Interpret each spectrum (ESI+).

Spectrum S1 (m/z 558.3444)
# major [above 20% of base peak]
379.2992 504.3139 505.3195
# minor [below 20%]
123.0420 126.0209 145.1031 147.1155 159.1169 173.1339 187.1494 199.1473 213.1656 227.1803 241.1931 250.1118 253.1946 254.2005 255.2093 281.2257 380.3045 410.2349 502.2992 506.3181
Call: Likely formula C29H51NO7S ([M+H]+, ion C29H52NO7S+). Likely class: Steroids and steroid derivatives. (p = 0.89). It comes off at 5.1 min.
Candidates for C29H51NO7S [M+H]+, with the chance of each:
  CC(CCCC(C)C1CCC2C3C(O)CC4CC(O)CCC4(C)C3CC(O)C12C)C(=O)NCCS(=O)(=O)O 44%
  none of these 56%
Fragment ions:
  504.3139 C29H46NO4S+
  410.2349 C22H36NO4S+
  379.2992 C27H39O+
  281.2257 C21H29+
  255.2093 C19H27+
  253.1946 C19H25+
  250.1118 C10H20NO4S+
  227.1803 C17H23+
  213.1656 C13H25S+
  199.1473 C15H19+
  159.1169 C12H15+
  126.0209 C2H8NO3S+

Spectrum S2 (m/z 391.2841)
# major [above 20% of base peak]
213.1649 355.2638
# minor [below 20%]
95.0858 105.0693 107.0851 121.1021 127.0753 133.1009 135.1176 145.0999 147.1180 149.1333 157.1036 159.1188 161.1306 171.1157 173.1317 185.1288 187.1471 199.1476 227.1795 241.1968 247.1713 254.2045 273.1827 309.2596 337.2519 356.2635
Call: [M+H]+ of C24H38O4; probably 12-Ketolithocholic acid, CC(CCC(=O)O)C1CCC2C3CCC4CC(O)CCC4(C)C3CC(=O)C12C or a near isomer. A better scan would help confirm this. (p = 0.84). It comes off at 5.8 min.
Candidates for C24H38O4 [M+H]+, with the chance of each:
  12-Ketolithocholic acid, CC(CCC(=O)O)C1CCC2C3CCC4CC(O)CCC4(C)C3CC(=O)C12C 46%
  7beta-Hydroxy-12-oxo-5beta-cholan-24-oic Acid, CC(CCC(=O)O)C1CCC2C3C(O)CC4CCCCC4(C)C3CC(=O)C12C 4%
  none of these 50%
Fragment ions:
  355.2638 C24H35O2+
  337.2519 C24H33O+
  227.1795 C17H23+
  199.1476 C15H19+
  187.1471 C14H19+
  173.1317 C13H17+
  171.1157 C13H15+
  135.1176 C10H15+
  133.1009 C10H13+
  127.0753 C7H11O2+
  107.0851 C8H11+
  105.0693 C8H9+
  95.0858 C7H11+

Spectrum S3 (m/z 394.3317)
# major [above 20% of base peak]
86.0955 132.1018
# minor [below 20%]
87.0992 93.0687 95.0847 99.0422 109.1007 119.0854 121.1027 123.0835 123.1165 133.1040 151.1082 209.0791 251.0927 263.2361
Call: Tentatively the lipid FA 18:2 amide of leucine (C24H43NO3, [M+H]+). (p = 0.63). It comes off at 8.0 min.
Fragment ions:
  263.2361 C18H31O+
  132.1018 C6H14NO2+
  123.1165 C9H15+
  119.0854 C9H11+
  109.1007 C8H13+
  95.0847 C7H11+
  86.0955 C5H12N+

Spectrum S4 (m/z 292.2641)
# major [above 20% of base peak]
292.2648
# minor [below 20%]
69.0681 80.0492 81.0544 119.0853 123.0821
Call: Tentative composition C19H34NO+. (p = 0.73). It comes off at 4.7 min.
Fragment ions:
  292.2648 C19H34NO+ precursor
  119.0853 C9H11+
  80.0492 C5H6N+

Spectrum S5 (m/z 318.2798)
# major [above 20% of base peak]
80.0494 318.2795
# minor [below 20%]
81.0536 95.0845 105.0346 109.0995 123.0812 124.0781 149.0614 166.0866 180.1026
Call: Ranked ion formulas (unconfirmed): C21H36NO+, score 0.79. If right, neutral C21H35NO, [M+H]+. Under C21H36NO+: fragments: 123.0812 C8H11O+, 95.0845 C7H11+, 80.0494 C5H6N+. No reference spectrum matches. It comes off at 5.4 min.

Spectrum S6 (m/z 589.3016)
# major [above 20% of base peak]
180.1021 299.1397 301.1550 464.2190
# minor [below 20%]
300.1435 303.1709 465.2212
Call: [M+H]+ of C33H40N4O6; a weak lead is C=CC1=C(C)C(Cc2[nH]c(Cc3[nH]c(C=C4NC(=O)C(C)=C4CC)c(C)c3CCC(=O)O)c(CCC(=O)O)c2C)NC1=O or something close to it. (p = 0.51). It comes off at 6.9 min.
Fragment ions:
  303.1709 C17H23N2O3+
  301.1550 C17H21N2O3+
  299.1397 C17H19N2O3+
  180.1021 C10H14NO2+

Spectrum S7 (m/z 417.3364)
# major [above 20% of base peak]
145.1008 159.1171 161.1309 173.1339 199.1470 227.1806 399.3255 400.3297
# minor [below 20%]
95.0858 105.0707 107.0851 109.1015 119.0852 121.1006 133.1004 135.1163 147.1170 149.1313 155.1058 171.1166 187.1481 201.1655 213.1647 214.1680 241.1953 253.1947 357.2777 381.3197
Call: Likely formula C27H48O5 ([M+H-2H2O]+, ion C27H45O3+). Likely class: Steroids and steroid derivatives. (p = 0.85). It comes off at 5.3 min.
Candidates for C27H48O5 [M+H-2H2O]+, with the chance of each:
  CC(CO)CC(O)CC(C)C1CCC2C3C(O)CC4CC(O)CCC4(C)C3CC(O)C12C 6%
  Latimerol, CC(CCCC(CO)CO)C1CCC2C3C(O)CC4CC(O)CCC4(C)C3CC(O)C12C 5%
  5beta-Bufol, CC(CCCC(C)(O)CO)C1CCC2C3C(O)CC4CC(O)CCC4(C)C3CC(O)C12C 4%
  none of these 85%
Fragment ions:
  399.3255 C27H43O2+
  357.2777 C24H37O2+
  241.1953 C18H25+
  213.1647 C16H21+
  199.1470 C15H19+
  187.1481 C14H19+
  171.1166 C13H15+
  159.1171 C12H15+
  155.1058 C9H15O2+
  149.1313 C11H17+
  147.1170 C11H15+
  145.1008 C11H13+
  135.1163 C10H15+
  133.1004 C10H13+
  121.1006 C9H13+
  119.0852 C9H11+
  109.1015 C8H13+
  107.0851 C8H11+
  105.0707 C8H9+
  95.0858 C7H11+

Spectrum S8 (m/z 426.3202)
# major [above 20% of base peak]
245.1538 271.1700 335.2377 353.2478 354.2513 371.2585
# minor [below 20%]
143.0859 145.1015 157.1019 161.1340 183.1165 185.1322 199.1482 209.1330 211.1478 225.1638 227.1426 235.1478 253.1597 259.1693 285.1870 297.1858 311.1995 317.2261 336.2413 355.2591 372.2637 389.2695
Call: Composition C24H44NO5+; not identified further. Much of the strong signal is not assigned to this ion. It comes off at 4.9 min.

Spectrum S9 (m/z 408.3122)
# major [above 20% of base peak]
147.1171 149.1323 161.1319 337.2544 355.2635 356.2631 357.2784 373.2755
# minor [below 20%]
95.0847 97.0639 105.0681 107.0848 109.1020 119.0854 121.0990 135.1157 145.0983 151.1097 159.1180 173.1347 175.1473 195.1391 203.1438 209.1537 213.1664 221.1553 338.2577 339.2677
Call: [M+NH4]+ of C24H38O4; a weak lead is 7alpha-hydroxy-3-oxo-5beta-cholan-24-oate, CC(CCC(=O)O)C1CCC2C3C(O)CC4CC(=O)CCC4(C)C3CCC12C or something close to it. (p = 0.66). It comes off at 5.6 min.
Candidates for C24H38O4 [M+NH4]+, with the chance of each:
  7alpha-hydroxy-3-oxo-5beta-cholan-24-oate, CC(CCC(=O)O)C1CCC2C3C(O)CC4CC(=O)CCC4(C)C3CCC12C 40%
  12alpha-hydroxy-3-oxo-5beta-cholan-24-oate, CC(CCC(=O)O)C1CCC2C3CCC4CC(=O)CCC4(C)C3CC(O)C12C 24%
  3beta-Hydroxy-11-oxo-5beta-cholan-24-oic Acid, CC(CCC(=O)O)C1CCC2C3CCC4CC(O)CCC4(C)C3C(=O)CC12C 6%
  CC(CCC(=O)O)C1CCC2C3CC(=O)C4CC(O)CCC4(C)C3CCC12C 5%
  none of these 25%
Fragment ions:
  373.2755 C24H37O3+
  355.2635 C24H35O2+
  209.1537 C13H21O2+
  203.1438 C14H19O+
  175.1473 C13H19+
  161.1319 C12H17+
  149.1323 C11H17+
  147.1171 C11H15+
  135.1157 C10H15+
  119.0854 C9H11+
  107.0848 C8H11+
  97.0639 C6H9O+
  95.0847 C7H11+

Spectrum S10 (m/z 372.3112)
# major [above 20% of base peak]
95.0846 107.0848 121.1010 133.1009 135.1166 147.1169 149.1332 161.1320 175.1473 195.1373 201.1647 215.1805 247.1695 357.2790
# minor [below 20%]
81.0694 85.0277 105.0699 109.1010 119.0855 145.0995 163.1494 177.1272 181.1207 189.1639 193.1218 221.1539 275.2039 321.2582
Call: Fragments with one fitting formula: 161.1320 C12H17+, 149.1332 C11H17+, 147.1169 C11H15+, 135.1166 C10H15+, 133.1009 C10H13+, 121.1010 C9H13+, 119.0855 C9H11+, 109.1010 C8H13+, 107.0848 C8H11+, 105.0699 C8H9+, 95.0846 C7H11+, 85.0277 C4H5O2+, 81.0694 C6H9+. No confident formula. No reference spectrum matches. It comes off at 6.1 min.

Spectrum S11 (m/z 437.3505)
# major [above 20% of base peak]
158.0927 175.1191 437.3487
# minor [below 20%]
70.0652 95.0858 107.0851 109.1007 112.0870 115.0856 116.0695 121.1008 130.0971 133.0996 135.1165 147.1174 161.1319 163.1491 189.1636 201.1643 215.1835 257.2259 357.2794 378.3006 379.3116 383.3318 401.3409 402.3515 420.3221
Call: Likely the lipid FA 18:2 amide of arginine (C24H44N4O3, [M+H]+). (p = 0.74). It comes off at 6.0 min.
Fragment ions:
  437.3487 C24H45N4O3+ precursor
  420.3221 C24H42N3O3+
  378.3006 C23H40NO3+
  257.2259 C19H29+
  201.1643 C15H21+
  189.1636 C14H21+
  175.1191 C6H15N4O2+
  161.1319 C12H17+
  158.0927 C6H12N3O2+
  147.1174 C11H15+
  135.1165 C10H15+
  130.0971 C5H12N3O+
  121.1008 C9H13+
  116.0695 C5H10NO2+
  115.0856 C5H11N2O+
  112.0870 C5H10N3+
  109.1007 C8H13+
  107.0851 C8H11+
  95.0858 C7H11+
  70.0652 C4H8N+

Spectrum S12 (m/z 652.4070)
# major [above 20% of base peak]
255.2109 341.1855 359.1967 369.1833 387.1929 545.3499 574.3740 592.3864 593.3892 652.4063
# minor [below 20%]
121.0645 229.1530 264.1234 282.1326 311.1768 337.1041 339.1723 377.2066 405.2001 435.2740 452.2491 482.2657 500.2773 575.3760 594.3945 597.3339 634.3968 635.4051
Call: Likely formula C35H57NO10 ([M+H]+, ion C35H58NO10+). A better scan would help confirm this. (p = 0.80). It comes off at 3.8 min.
Candidates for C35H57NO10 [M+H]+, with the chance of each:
  CC(=O)OC1CC(CO)CNC12OC1CC3C4CCC5CC(OC6OC(CO)C(O)C(O)C6O)CCC5(C)C4CCC3(C)C1C2C (in silico) 15%
  none of these 85%
Fragment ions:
  652.4063 C35H58NO10+ precursor
  634.3968 C35H56NO9+
  592.3864 C33H54NO8+
  574.3740 C33H52NO7+
  452.2491 C20H38NO10+
  435.2740 C25H39O6+
  339.1723 C25H23O+
  282.1326 C14H20NO5+
  264.1234 C14H18NO4+
  255.2109 C19H27+
  121.0645 C8H9O+

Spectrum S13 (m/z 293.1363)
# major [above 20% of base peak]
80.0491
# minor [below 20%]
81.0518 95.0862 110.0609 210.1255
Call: Fragments with one fitting formula: 95.0862 C7H11+, 80.0491 C5H6N+. No confident formula. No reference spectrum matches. It comes off at 4.7 min.

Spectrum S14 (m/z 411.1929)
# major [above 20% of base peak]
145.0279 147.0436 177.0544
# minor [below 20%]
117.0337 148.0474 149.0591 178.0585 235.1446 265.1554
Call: [M+H]+ of C23H26N2O5, probably COc1cc(C=CC(=O)NCCCCNC(=O)C=Cc2ccc(O)cc2)ccc1O. Likely class: Cinnamic acids and derivatives. (p = 0.72). It comes off at 4.0 min.
Candidates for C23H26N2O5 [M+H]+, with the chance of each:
  COc1cc(C=CC(=O)NCCCCNC(=O)C=Cc2ccc(O)cc2)ccc1O 72%
  Coumaroyl feruloylputrescine, COc1cc(C=CC(=O)N(CCCCN)C(=O)C=Cc2ccc(O)cc2)ccc1O 4%
  none of these 24%
Fragment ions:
  265.1554 C14H21N2O3+
  235.1446 C13H19N2O2+
  177.0544 C10H9O3+ feruloyl acylium
  149.0591 C9H9O2+
  147.0436 C9H7O2+ coumaroyl acylium
  145.0279 C9H5O2+
  117.0337 C8H5O+

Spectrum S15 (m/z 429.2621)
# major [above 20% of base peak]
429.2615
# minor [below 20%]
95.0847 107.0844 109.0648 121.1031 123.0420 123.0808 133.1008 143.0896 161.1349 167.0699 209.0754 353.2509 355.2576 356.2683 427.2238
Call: Tentative composition C24H38NaO5+. (p = 0.57). It comes off at 4.9 min.
Fragment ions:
  429.2615 C24H38NaO5+ precursor
  356.2683 C22H37NaO2+•
  167.0699 C9H11O3+
  133.1008 C10H13+
  123.0808 C8H11O+
  123.0420 C5H8NaO2+
  109.0648 C7H9O+
  107.0844 C8H11+
  95.0847 C7H11+

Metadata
Source: Homo sapiens
Mass spectrometer: maXis
Study design: Human fecal samples were collected at baseline and after ketone supplementation added to a ketogenic diet. The untargeted metabolomics design compares the same participants before and after supplementation.
Preparation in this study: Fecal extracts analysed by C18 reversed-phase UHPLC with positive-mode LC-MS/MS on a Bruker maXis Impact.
Treatment: baseline before ketone supplementation
Method: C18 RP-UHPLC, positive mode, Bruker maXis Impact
Time: baseline
Material: feces
Project: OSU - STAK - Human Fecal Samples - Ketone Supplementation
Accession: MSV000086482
